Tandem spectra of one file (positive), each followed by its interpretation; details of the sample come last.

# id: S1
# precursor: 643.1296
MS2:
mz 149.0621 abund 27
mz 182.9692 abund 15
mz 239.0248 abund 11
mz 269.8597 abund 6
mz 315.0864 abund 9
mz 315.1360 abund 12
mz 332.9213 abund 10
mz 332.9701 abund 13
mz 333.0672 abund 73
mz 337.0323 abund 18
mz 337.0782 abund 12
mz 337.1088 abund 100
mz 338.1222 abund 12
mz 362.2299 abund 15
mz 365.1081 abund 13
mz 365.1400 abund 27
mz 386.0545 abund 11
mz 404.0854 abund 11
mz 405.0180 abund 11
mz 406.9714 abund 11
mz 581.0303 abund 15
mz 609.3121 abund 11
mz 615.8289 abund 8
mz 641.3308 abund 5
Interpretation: The ion is C24H28N8NaO8S2+. This scan alone may not settle the call. Retention 210 s.

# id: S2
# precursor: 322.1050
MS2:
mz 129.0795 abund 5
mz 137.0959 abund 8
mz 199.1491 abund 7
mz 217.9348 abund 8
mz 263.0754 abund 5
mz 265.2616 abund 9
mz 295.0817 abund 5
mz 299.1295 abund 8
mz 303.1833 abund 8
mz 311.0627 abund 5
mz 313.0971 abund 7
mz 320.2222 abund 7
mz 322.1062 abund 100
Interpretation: The ion is C17H17NNaO4+. This ion alone may not settle the call. Retention 282 s.

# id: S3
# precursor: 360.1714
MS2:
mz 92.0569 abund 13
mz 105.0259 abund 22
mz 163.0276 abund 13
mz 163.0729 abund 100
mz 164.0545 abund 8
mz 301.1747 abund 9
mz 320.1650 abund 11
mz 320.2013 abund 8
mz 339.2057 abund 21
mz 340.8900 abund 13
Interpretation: Tentative formulas, best first: C19H26N3O2S+, score 0.10. Retention 328 s.

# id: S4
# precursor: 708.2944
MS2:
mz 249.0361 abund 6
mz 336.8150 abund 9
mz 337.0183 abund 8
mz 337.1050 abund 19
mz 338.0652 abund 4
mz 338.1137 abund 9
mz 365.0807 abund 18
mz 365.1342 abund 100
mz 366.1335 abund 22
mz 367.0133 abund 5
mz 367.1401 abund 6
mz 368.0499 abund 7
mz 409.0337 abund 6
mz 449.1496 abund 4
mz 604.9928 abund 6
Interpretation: Tentative formulas, best first: C45H42NO7+, score 0.13. Retention 369 s.

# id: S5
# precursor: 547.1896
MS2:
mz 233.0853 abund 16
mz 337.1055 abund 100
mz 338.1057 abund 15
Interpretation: Tentative formulas, best first: C26H31N2O11+, score 0.13. Retention 391 s.

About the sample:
Mass spectrometer: maXis
Study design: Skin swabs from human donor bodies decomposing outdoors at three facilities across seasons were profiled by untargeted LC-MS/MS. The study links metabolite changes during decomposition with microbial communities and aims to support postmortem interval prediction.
Run type: pooled QC
Method: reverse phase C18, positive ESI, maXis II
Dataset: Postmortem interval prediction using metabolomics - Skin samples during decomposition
